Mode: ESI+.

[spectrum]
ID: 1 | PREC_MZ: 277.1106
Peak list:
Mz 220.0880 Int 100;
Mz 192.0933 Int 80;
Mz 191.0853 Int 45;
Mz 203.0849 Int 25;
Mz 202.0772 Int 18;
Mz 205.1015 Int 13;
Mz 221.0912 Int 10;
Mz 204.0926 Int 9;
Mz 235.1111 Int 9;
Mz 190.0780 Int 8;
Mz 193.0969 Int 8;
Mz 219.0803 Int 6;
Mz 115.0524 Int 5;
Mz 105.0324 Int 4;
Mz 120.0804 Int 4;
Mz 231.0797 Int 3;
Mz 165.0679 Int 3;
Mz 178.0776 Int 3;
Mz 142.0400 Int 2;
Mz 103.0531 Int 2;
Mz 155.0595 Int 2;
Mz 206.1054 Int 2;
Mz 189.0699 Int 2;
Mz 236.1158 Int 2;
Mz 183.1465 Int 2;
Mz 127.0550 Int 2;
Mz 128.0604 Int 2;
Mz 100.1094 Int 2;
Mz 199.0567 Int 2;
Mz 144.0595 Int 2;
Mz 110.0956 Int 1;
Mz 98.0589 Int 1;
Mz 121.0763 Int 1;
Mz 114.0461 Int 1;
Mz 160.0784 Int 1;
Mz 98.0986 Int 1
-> Likely calcium adduct ion: CaC14H21O3+. (p = 0.78). RT = 2.2 min

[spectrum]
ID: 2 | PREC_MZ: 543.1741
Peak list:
Mz 543.1819 Int 100 C21H32N2NaO13+ precursor;
Mz 340.1009 Int 70;
Mz 261.1451 Int 31;
Mz 215.1388 Int 28;
Mz 300.1432 Int 24;
Mz 132.1012 Int 22 C6H14NO2+;
Mz 125.0213 Int 20;
Mz 266.1139 Int 15;
Mz 169.0953 Int 15;
Mz 283.1290 Int 14;
Mz 226.0704 Int 14 C10H12NO5+;
Mz 185.1263 Int 13;
Mz 270.1450 Int 13;
Mz 349.0417 Int 12 C12H13O12+ loss of C9H19N2NaO;
Mz 96.0437 Int 12 C5H6NO+;
Mz 241.0986 Int 11;
Mz 415.1794 Int 11;
Mz 138.0581 Int 10;
Mz 176.9854 Int 10 CH5O10+;
Mz 247.0732 Int 10;
Mz 371.0854 Int 10;
Mz 330.0898 Int 10;
Mz 149.0652 Int 10;
Mz 220.0859 Int 10;
Mz 352.1269 Int 10;
Mz 367.1059 Int 10;
Mz 230.1323 Int 9 C9H21NNaO4+;
Mz 256.1132 Int 9;
Mz 271.0989 Int 9 C9H19O9+;
Mz 297.0650 Int 9;
Mz 299.0810 Int 9 C10H16N2NaO7+;
Mz 330.0636 Int 9;
Mz 459.2179 Int 9;
Mz 181.0911 Int 9;
Mz 219.1978 Int 9;
Mz 528.2706 Int 9
-> Ion formula probably C21H32N2NaO13+. Another ion of the same compound would help confirm this. (p = 0.66). RT = 2.0 min

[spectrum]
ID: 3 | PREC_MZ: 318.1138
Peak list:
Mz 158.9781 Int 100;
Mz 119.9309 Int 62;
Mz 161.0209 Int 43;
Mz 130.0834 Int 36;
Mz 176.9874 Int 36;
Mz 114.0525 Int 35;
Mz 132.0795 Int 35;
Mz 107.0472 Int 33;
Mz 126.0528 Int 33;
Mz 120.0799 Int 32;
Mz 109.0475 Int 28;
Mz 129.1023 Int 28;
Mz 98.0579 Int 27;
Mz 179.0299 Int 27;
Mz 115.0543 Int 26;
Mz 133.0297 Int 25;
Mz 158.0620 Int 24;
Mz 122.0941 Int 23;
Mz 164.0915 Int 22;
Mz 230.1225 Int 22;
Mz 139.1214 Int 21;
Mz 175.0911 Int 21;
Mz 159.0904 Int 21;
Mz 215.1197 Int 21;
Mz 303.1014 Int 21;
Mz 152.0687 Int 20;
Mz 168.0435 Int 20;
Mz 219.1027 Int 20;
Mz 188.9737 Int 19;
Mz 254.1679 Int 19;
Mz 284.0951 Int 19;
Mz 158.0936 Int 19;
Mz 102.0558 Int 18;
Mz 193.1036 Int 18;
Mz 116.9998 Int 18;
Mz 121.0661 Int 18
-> Small ions: 102.0558 C4H8NO2+. No formula scored well. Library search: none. RT = 1.9 min

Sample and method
Source: Photorhabdus or Xenorhabdus
Mass spectrometer: impact
Study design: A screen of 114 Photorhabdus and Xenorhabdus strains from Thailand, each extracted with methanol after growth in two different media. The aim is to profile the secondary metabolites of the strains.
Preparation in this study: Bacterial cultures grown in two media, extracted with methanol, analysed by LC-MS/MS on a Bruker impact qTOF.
Material: bacterial culture extract
Extract: methanol
Method: Bruker impact qTOF LC-MS/MS
Study: PhotoXeno Thai screen
Accession: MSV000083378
